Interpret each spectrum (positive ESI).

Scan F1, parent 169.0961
mz 52.0265 intens 472
mz 53.0389 intens 94 "C4H5+"
mz 60.9857 intens 257
mz 62.9279 intens 240
mz 63.0222 intens 323 "C5H3+"
mz 70.0645 intens 1000 "C4H8N+ (loss of C4H5NO2)"
mz 72.0425 intens 473 "C3H6NO+ (loss of C5H7NO)"
mz 89.0380 intens 663 "C7H5+ (loss of CH8N2O2)"
mz 91.0525 intens 280 "C7H7+ (loss of CH6N2O2)"
mz 98.0603 intens 209 "C5H8NO+ (loss of C3H5NO)"
Result: Ion C8H13N2O2+, likely [M+H]+ of C8H12N2O2; structure open. Confidence 0.83. RT = 43 s

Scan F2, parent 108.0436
mz 50.0145 intens 186
mz 51.0218 intens 930 "C4H3+ (loss of C2H3NO)"
mz 51.9412 intens 170
mz 53.0019 intens 161 "C3HO+ (loss of C3H5N)"
mz 53.0364 intens 141
mz 53.9373 intens 378
mz 53.9968 intens 422 "C2NO+ (loss of C4H6)"
mz 54.0332 intens 99 "C3H4N+ (loss of C3H2O)"
mz 54.9997 intens 181
mz 55.9334 intens 1000
mz 56.0477 intens 87
mz 62.0175 intens 220
mz 63.0207 intens 178
mz 65.0377 intens 262 "C5H5+ (loss of HNCO)"
mz 66.0322 intens 250 "C4H4N+ (loss of C2H2O)"
mz 67.0406 intens 124
mz 68.0126 intens 160 "C3H2NO+ (loss of C3H4)"
mz 75.0095 intens 246
mz 80.0483 intens 537 "C5H6N+ (loss of CO)"
Result: Ion C6H6NO+, likely [M+H]+ of C6H5NO; structure open. Confidence 0.87. RT = 27 s

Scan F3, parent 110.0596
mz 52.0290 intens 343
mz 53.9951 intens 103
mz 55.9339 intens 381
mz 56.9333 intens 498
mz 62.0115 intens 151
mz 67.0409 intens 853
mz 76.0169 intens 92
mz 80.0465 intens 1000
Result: Best ion formula, uncertain: C6H8NO+. RT = 31 s

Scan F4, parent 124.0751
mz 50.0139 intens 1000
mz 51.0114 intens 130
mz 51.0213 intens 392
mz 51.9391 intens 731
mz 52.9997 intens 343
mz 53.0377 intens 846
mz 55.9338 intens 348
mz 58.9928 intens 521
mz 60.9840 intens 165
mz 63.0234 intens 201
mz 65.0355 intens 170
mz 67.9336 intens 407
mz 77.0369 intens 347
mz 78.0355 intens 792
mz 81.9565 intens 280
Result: Ion C7H10NO+, likely [M+H]+ of C7H9NO; structure open. Much of the strong signal is not assigned to this ion. RT = 41 s

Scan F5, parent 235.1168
mz 53.0375 intens 177 "C4H5+"
mz 54.0335 intens 721 "C3H4N+"
mz 55.0408 intens 209
mz 55.9362 intens 173
mz 56.0214 intens 101
mz 56.0485 intens 1000 "C3H6N+"
mz 56.9644 intens 50
mz 57.0481 intens 52
mz 66.0333 intens 409 "C4H4N+"
mz 70.0645 intens 550 "C4H8N+"
mz 71.0667 intens 125
mz 77.0368 intens 131 "C6H5+"
mz 78.0446 intens 86
mz 80.0516 intens 117
mz 81.0432 intens 654 "C4H5N2+"
mz 82.0521 intens 451
mz 83.0602 intens 379 "C4H7N2+"
mz 84.0640 intens 108
mz 91.0514 intens 70 "C2H7N2O2+"
mz 92.0438 intens 85
mz 93.0441 intens 204 "C5H5N2+"
mz 95.0228 intens 60 "C4H3N2O+"
mz 97.0396 intens 69 "C4H5N2O+"
mz 107.0599 intens 52 "C6H7N2+"
mz 110.0739 intens 106
mz 145.0803 intens 71
mz 146.0844 intens 53
mz 147.0609 intens 59
Result: Tentatively Cyclo(his-pro), O=C1C(Cc2cnc[nH]2)N=C(O)C2CCCN12 or a related isomer (C11H14N4O2, [M+H]+). Confidence 0.67. RT = 31 s.
Ranked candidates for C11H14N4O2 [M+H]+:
  Cyclo(his-pro), O=C1C(Cc2cnc[nH]2)N=C(O)C2CCCN12: 0.35
  none of these: 0.65

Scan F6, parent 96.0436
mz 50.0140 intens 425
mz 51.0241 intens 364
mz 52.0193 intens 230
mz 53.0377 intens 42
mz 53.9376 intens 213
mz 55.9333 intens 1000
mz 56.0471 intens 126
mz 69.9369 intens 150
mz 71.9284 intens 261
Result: Best ion formula, uncertain: C5H6NO+. Much of the strong signal is not assigned to this ion. RT = 27 s

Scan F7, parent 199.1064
mz 51.0217 intens 425 "C4H3+"
mz 52.0239 intens 165
mz 53.0369 intens 397 "C4H5+"
mz 54.0333 intens 422 "C3H4N+"
mz 55.0349 intens 187
mz 55.9305 intens 152
mz 56.0491 intens 370 "C3H6N+"
mz 56.9383 intens 123
mz 56.9786 intens 123
mz 68.0469 intens 235
mz 68.9394 intens 56
mz 69.0575 intens 117
mz 70.0648 intens 1000 "C4H8N+"
mz 80.0514 intens 50
mz 89.0389 intens 122 "C7H5+"
mz 121.0682 intens 140
mz 141.0627 intens 163
mz 155.8961 intens 206
Result: Ion C9H15N2O3+, likely [M+H]+ of C9H14N2O3; structure open. Confidence 0.72. RT = 35 s

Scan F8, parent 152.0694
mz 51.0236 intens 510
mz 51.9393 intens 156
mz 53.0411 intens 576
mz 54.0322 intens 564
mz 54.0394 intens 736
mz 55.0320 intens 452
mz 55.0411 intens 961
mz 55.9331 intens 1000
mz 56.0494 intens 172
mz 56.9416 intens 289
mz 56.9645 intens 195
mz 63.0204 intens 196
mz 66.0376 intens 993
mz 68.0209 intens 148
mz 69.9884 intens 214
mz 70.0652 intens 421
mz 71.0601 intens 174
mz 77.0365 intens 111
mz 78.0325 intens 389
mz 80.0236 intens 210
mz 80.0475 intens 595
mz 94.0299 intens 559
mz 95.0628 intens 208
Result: Ion C8H10NO2+, likely [M+H]+ of C8H9NO2; structure open. Much of the strong signal is not assigned to this ion. RT = 34 s

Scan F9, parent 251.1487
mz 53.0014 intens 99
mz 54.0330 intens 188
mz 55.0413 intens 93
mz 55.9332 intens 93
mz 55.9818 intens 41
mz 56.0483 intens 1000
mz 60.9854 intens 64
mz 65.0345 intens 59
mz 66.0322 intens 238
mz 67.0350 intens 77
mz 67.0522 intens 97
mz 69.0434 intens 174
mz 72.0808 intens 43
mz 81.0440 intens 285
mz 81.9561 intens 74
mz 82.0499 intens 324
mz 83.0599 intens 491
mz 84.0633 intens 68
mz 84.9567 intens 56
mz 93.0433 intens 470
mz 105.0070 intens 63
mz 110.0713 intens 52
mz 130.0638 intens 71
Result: Tentative formulas, best first: C12H19N4O2+ 0.10. Fragments with one fitting formula: 69.0434 C3H5N2+, 56.0483 C3H6N+, 54.0330 C3H4N+. RT = 32 s

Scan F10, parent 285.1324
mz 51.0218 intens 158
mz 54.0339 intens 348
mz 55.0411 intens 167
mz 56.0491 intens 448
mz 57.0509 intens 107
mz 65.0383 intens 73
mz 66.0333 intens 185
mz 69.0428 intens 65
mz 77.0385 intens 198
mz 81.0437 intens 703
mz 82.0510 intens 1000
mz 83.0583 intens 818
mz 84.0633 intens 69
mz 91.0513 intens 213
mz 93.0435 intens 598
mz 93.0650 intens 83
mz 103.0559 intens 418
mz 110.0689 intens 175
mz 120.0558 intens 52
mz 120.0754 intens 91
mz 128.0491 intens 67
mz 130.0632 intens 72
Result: Fragments with one fitting formula: 77.0385 C6H5+, 56.0491 C3H6N+, 54.0339 C3H4N+. RT = 43 s

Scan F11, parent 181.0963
mz 52.0299 intens 106
mz 53.0368 intens 172 "C4H5+"
mz 55.0526 intens 231 "C4H7+"
mz 56.0491 intens 88 "C3H6N+"
mz 58.9943 intens 237
mz 67.0408 intens 249
mz 70.0640 intens 1000 "C4H8N+"
mz 70.9404 intens 75
mz 79.0384 intens 370
mz 80.0455 intens 184
mz 81.0498 intens 132
mz 105.9475 intens 88
Result: Best ion formula, uncertain: C9H13N2O2+. Confidence 0.81. RT = 40 s

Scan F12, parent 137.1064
mz 51.0223 intens 325 "C4H3+ (loss of C4H10N2)"
mz 52.0140 intens 77
mz 53.0397 intens 376 "C4H5+ (loss of C4H8N2)"
mz 54.0340 intens 1000 "C3H4N+ (loss of C5H9N)"
mz 55.0362 intens 192
mz 55.9332 intens 346
mz 65.0349 intens 136
mz 66.0430 intens 215
mz 67.0293 intens 70 "C3H3N2+ (loss of C5H10)"
mz 68.0477 intens 581 "C4H6N+ (loss of C4H7N)"
mz 81.0414 intens 91
mz 82.0468 intens 139
mz 94.0626 intens 170
mz 95.0609 intens 119 "C5H7N2+ (loss of C3H6)"
Result: Ion C8H13N2+, likely [M+H]+ of C8H12N2; structure open. Confidence 0.78. RT = 34 s.
Ranked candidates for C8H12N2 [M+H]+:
  2,3,5,6-Tetramethylpyrazine, Cc1nc(C)c(C)nc1C: 0.17
  Octanedinitrile, N#CCCCCCCC#N: 0.06
  none of these: 0.77

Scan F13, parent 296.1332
mz 55.0171 intens 156 "C3H3O+"
mz 56.0446 intens 71
mz 57.0328 intens 173 "C3H5O+"
mz 67.0300 intens 103 "C3H3N2+"
mz 67.9813 intens 64
mz 68.0494 intens 65 "C4H6N+"
mz 69.0413 intens 52
mz 71.0124 intens 88 "C3H3O2+"
mz 71.0588 intens 87 "C3H7N2+"
mz 72.9342 intens 80
mz 92.0236 intens 127 "C4H2N3+"
mz 93.0320 intens 268
mz 94.0381 intens 160 "C4H4N3+"
mz 94.0495 intens 136 "C2H8NO3+"
mz 95.0469 intens 59
mz 95.0600 intens 160 "C5H7N2+"
mz 96.0542 intens 242 "C4H6N3+"
mz 108.0447 intens 215 "C6H6NO+"
mz 119.0330 intens 319 "C4H7O4+"
mz 120.0419 intens 1000
mz 121.0476 intens 482
mz 122.0371 intens 70
mz 122.0601 intens 198 "C7H8NO+"
mz 123.0608 intens 88
mz 135.0654 intens 103
mz 149.0703 intens 52 "C8H9N2O+"
mz 164.0961 intens 170
mz 182.0802 intens 68 "C9H12NO3+"
Result: Likely N6,N6-Dimethyladenosine, CN(C)c1ncnc2c1ncn2C1OC(CO)C(O)C1O (C12H17N5O4, [M+H]+). Confidence 0.79. RT = 44 s.
Ranked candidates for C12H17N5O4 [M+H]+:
  N6,N6-Dimethyladenosine, CN(C)c1ncnc2c1ncn2C1OC(CO)C(O)C1O: 0.79
  none of these: 0.21

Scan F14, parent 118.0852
mz 55.9330 intens 126
mz 58.0643 intens 1000 "C3H8N+ (loss of C2H4O2)"
mz 58.1268 intens 236
Result: Composition C5H12NO2+; not identified further. Confidence 0.98. RT = 15 s

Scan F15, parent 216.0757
mz 51.0218 intens 897 "C4H3+"
mz 53.0367 intens 244
mz 56.9408 intens 307
mz 64.0186 intens 1000 "C4H2N+"
mz 65.0402 intens 280
mz 66.0359 intens 248
mz 68.0130 intens 219 "C3H2NO+"
mz 70.9402 intens 172
mz 71.9893 intens 120
mz 73.0005 intens 156
mz 75.0217 intens 182
mz 76.0298 intens 464
mz 77.0372 intens 500 "C6H5+"
mz 78.0327 intens 343 "C5H4N+"
mz 90.0348 intens 158 "C6H4N+"
mz 91.0276 intens 232 "C5H3N2+"
mz 91.0408 intens 236
mz 102.0292 intens 223
mz 104.0308 intens 134
mz 104.0481 intens 139 "C7H6N+"
mz 116.0459 intens 161 "C3H6N3O2+"
mz 118.0409 intens 495
mz 129.0436 intens 329 "C8H5N2+ (loss of C3H5NO2)"
mz 130.0514 intens 159
mz 130.0636 intens 143 "C9H8N+ (loss of C2H2N2O2)"
mz 132.0623 intens 117
mz 143.0571 intens 281
mz 156.0543 intens 166 "C9H6N3+ (loss of C2H4O2)"
Result: Best ion formula, uncertain: C11H10N3O2+. Confidence 0.69. RT = 41 s.
Ranked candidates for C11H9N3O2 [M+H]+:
  Pirquinozol, O=c1[nH]c2ccccc2c2cc(CO)nn12: 0.11
  none of these: 0.89

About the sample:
Organism or sample type: Antarctic bacteria
Acquired on: Agilent QTOF
Study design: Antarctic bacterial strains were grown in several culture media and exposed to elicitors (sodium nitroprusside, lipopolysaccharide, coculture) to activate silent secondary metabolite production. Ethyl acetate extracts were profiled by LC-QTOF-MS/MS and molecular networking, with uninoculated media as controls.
Sample: medium: YES
Study: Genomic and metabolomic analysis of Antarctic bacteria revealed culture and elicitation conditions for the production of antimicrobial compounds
Tags: Metabolome, Antarctic, Bacteria
